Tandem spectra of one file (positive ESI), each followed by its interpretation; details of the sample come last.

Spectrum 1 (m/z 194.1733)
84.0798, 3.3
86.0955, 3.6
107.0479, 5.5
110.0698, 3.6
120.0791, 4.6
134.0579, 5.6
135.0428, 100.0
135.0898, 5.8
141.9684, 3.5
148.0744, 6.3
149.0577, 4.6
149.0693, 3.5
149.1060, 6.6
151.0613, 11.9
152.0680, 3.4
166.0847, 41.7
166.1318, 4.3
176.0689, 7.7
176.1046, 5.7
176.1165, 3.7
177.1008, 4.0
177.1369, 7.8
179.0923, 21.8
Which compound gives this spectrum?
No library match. No formula scored well. Eluted at 91 s.

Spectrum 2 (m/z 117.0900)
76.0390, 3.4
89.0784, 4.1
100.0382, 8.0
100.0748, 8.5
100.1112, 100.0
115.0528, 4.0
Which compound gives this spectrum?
Ion formula probably C6H13O2+. A better scan would help confirm this. Some main peaks are unassigned, so the spectrum may be mixed. Eluted at 92 s.

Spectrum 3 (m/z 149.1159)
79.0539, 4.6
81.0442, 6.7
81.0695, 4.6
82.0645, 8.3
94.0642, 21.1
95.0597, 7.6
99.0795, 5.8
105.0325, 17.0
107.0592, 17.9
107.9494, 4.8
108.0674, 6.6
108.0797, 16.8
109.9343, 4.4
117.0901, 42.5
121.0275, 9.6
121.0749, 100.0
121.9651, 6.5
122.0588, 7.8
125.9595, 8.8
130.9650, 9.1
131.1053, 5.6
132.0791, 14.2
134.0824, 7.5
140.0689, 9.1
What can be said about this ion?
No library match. No formula scored well. Precursor loses CH4O to 117.0901. Low-mass fragments fit 131.1053 C7H15O2+, 117.0901 C6H13O2+. Eluted at 92 s.

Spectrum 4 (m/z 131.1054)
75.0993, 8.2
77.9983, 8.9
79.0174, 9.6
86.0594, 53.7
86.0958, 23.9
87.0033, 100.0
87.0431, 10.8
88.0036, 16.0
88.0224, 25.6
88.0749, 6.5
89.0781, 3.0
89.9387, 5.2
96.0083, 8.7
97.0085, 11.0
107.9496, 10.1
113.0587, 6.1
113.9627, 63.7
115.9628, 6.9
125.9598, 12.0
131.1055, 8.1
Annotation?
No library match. No formula scored well. Low-mass fragments fit 88.0749 C4H10NO+, 87.0431 C4H7O2+, 86.0958 C5H12N+, 86.0594 C4H8NO+. Eluted at 92 s.

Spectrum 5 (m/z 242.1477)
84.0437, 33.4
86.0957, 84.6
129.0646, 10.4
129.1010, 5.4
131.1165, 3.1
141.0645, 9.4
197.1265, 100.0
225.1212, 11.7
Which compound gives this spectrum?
Tentatively CC(C)CC1NC(=O)C(CCC(N)=O)NC1=O or a related isomer (C11H19N3O3, [M+H]+). Class: Carboxylic acids and derivatives. Confidence 0.63. Eluted at 93 s.
Possible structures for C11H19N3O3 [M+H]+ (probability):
  63% CC(C)CC1NC(=O)C(CCC(N)=O)NC1=O
  3% 3-(5-butan-2-yl-3,6-dioxopiperazin-2-yl)propanamide, CCC(C)C1NC(=O)C(CCC(N)=O)NC1=O (in silico)
  34% other
Annotated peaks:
  84.0437 C4H6NO+
  86.0957 C5H12N+
  129.0646 C5H9N2O2+
  129.1010 C6H13N2O+
  141.0645 C6H9N2O2+
  197.1265 C10H17N2O2+
  225.1212 C11H17N2O3+

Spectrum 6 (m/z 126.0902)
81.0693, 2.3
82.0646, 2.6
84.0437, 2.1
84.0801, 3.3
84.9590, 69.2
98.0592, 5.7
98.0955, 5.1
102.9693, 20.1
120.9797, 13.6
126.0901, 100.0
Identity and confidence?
Ion formula C7H12NO+; adduct and structure open. Some main peaks are unassigned, so the spectrum may be mixed. Eluted at 94 s.

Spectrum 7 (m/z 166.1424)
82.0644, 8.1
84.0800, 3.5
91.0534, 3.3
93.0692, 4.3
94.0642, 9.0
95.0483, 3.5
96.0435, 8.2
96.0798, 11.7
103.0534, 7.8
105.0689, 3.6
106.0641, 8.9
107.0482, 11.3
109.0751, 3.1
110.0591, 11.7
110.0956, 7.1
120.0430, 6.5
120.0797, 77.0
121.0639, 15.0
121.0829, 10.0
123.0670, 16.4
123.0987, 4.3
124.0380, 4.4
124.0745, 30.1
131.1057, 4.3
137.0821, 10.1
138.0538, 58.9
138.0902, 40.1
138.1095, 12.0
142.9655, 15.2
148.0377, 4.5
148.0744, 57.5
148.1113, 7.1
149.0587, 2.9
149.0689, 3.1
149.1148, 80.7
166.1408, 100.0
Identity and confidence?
Ion formula probably C7H20NO3+. A better scan would help confirm this. Eluted at 97 s.

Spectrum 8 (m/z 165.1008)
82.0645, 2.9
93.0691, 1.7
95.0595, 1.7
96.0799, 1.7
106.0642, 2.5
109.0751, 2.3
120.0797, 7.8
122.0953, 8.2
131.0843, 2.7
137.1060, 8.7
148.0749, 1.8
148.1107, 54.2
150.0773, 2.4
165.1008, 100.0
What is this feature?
Ion formula C9H13N2O+; adduct and structure open. Eluted at 97 s.

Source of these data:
Organism: Homo sapiens
Mass spectrometer: Q Exactive
Preparation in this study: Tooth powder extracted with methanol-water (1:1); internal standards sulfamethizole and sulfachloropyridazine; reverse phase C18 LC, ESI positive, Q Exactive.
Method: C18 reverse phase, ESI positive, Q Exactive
Extract: methanol-water (1:1)
Material: tooth powder
Clinical group: no disease reported
Data set: phase2 1000 teeth
